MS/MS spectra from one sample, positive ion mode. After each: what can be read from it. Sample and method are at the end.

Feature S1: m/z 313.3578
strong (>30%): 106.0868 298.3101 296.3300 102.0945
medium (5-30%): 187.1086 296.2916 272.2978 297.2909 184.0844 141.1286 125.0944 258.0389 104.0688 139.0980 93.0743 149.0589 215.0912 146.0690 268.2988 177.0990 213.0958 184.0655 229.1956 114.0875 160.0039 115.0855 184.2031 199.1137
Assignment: Tentative composition C20H45N2+. A better scan would help confirm this. Some main peaks are unassigned, so the spectrum may be mixed. Eluted at 6.4 min.

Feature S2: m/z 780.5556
strong (>30%): 184.0715
medium (5-30%): 387.2895 [C25H39O3+] 599.4977 [C39H67O4+] 146.9790 721.4736 [C41H70O8P+ loss of C3H9N] 389.3041 [C25H41O3+] 780.5579 [C44H79NO8P+ (precursor)] 337.2803 184.1048 185.0747 361.2758 441.8096 185.1025
weak (<5%): 398.3740 724.4999 449.2069 526.3483 [C25H53NO8P+] 388.2971 209.1866 362.2659 [C22H36NO3+] 133.1011 [C10H13+] 144.1126 307.2998 [C21H39O+] 726.2336 105.0708 187.0875 365.1377 [C22H21O5+] 451.3625
Assignment: Likely the lipid PC 36:5 (C44H78NO8P, [M+H]+). A better scan would help confirm this. (p = 0.76). Eluted at 7.4 min.

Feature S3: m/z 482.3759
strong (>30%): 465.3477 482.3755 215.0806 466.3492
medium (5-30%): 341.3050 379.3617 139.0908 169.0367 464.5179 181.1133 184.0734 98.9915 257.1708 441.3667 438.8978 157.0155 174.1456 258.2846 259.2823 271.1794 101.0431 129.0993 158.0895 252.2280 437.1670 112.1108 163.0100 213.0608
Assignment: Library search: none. No confident formula. Small ions: 112.1108 C7H14N+. Eluted at 7.7 min.

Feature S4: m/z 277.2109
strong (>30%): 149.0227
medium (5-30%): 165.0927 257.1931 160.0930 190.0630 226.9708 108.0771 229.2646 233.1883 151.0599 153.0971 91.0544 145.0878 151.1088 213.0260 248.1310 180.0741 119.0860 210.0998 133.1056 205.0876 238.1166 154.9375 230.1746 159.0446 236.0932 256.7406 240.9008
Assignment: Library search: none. No confident formula. Eluted at 7.7 min.

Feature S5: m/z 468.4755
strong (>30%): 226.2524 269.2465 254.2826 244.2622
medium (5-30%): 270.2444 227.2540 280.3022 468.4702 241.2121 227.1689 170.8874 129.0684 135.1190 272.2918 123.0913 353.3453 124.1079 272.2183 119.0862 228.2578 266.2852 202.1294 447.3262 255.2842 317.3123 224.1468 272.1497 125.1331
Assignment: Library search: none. Ranked ion formulas (unconfirmed): C30H62NO2+ 0.58. If right, neutral C30H61NO2, [M+H]+. Assuming C30H62NO2+: fragment formulas: 272.2918 C17H38NO+, 269.2465 C17H33O2+, 266.2852 C18H36N+, 254.2826 C17H36N+, 244.2622 C15H34NO+, 226.2524 C15H32N+, 125.1331 C9H17+, 119.0862 C9H11+. Eluted at 9.3 min.

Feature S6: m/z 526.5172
strong (>30%): 524.5741 526.5177 [C33H68NO3+ (precursor)] 283.2603 [C18H35O2+] 270.2772 [C17H36NO+]
medium (5-30%): 284.2668 271.2820 282.3081 286.3093 [C18H40NO+] 507.5291 284.3016 283.3121 125.1176 268.2949 106.0861 [C4H12NO2+] 524.6812 272.2873 523.4752 345.3035 226.2529 [C15H32N+] 295.0707 138.0987 255.2874 506.6072 378.2799 466.5237 240.2629 269.2990 464.5161 [C32H66N+ loss of CH2O3]
Assignment: Tentative composition C33H68NO3+. A better scan would help confirm this. (p = 0.74). Eluted at 9.6 min.

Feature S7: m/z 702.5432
strong (>30%): 184.0733 339.2874 [C21H39O3+]
medium (5-30%): 364.2574 [C18H39NO4P+] 561.5222 [C37H69O3+] 340.2944 562.5264 [C33H73NO3P+] 95.0873 563.5345 [C37H71O3+] 184.1089 [C6H19NO3P+] 641.5795 286.3041 337.2761 [C24H35N+•] 135.1179 153.1614 97.1013 [C7H13+] 313.2742 [C19H37O3+] 605.5546 683.6981 185.0774 699.6137 247.2417 [C18H31+] 111.1198 210.0746 [C10H12NO4+] 242.1990 311.2462 279.2646 163.1475 [C12H19+] 164.1341
Assignment: Tentative composition C39H77NO7P+. A better scan would help confirm this. (p = 0.63). Eluted at 9.8 min.

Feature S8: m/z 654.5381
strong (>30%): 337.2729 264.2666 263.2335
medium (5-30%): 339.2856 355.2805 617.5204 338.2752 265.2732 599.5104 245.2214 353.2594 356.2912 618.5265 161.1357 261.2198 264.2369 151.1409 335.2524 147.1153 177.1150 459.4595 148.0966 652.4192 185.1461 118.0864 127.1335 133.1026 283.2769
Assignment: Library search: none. No confident formula. Small ions: 148.0966 C6H14NO3+, 118.0864 C5H12NO2+. Eluted at 10.0 min.

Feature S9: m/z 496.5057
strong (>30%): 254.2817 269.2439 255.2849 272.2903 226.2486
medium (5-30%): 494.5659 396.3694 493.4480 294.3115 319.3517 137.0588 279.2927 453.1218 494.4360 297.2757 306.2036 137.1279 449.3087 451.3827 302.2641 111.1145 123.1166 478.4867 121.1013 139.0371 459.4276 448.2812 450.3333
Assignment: Tentative composition C32H66NO2+. Some main peaks are unassigned, so the spectrum may be mixed. Eluted at 10.1 min.

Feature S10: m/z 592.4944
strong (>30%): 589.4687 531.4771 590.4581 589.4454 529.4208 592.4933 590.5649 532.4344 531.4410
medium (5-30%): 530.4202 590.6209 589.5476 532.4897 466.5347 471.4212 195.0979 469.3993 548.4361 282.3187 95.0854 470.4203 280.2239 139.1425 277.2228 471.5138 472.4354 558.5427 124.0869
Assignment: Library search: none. No confident formula. Small ions: 95.0854 C7H11+. Eluted at 10.7 min.

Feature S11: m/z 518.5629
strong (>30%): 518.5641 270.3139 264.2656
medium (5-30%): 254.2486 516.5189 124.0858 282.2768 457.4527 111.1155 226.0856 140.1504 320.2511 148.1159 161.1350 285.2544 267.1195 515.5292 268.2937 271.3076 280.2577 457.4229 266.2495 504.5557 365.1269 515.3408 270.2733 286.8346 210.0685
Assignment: Tentative composition C36H72N+. Some main peaks are unassigned, so the spectrum may be mixed. Eluted at 11.7 min.

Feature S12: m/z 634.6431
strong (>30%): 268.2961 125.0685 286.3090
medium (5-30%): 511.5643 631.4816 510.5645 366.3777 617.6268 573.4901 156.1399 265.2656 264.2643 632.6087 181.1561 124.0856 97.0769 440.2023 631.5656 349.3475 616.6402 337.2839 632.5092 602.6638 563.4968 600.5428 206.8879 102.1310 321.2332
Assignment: Tentative composition C42H84NO2+. Some main peaks are unassigned, so the spectrum may be mixed. Eluted at 11.9 min.

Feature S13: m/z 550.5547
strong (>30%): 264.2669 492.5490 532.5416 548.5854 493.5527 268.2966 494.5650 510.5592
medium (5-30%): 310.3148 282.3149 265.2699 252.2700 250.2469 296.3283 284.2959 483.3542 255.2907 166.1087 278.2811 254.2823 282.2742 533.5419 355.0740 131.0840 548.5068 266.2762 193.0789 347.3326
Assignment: Tentative composition C36H72NO2+. Eluted at 12.0 min.

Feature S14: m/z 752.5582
strong (>30%): 184.0718 361.2707 [C23H37O3+] 709.3783
medium (5-30%): 363.2888 [C23H39O3+] 392.2877 362.2708 186.0738 710.3816 711.3760 712.3820 185.0725 749.6417 157.1006 [C12H13+] 612.5419 [C37H75NO3P+] 117.0646 614.5546 611.5302 750.5629 91.0584 137.1373 339.2887 [C21H39O3+] 414.2867 285.0029 222.1308 259.1390 577.5144 [C37H69O4+] 125.0043 201.1568
Assignment: Tentative composition C43H79NO7P+. A better scan would help confirm this. (p = 0.86). Eluted at 13.3 min.

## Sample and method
Source: Homo sapiens
Instrument: maXis
Study design: Sputum from cystic fibrosis patients was cultured at different pH values (5 to 8.5) to see how pH changes the sputum metabolome. Each patient sample is compared across the pH series, with uncultured sputum and a control series (Con) also included.
Clinical group: cystic fibrosis
Treatment: culture in medium at set pH
Dose: pH 5
Material: cystic fibrosis sputum
Study: WinCF pH Experiment Dec 2015
Keywords: Cystic Fibrosis
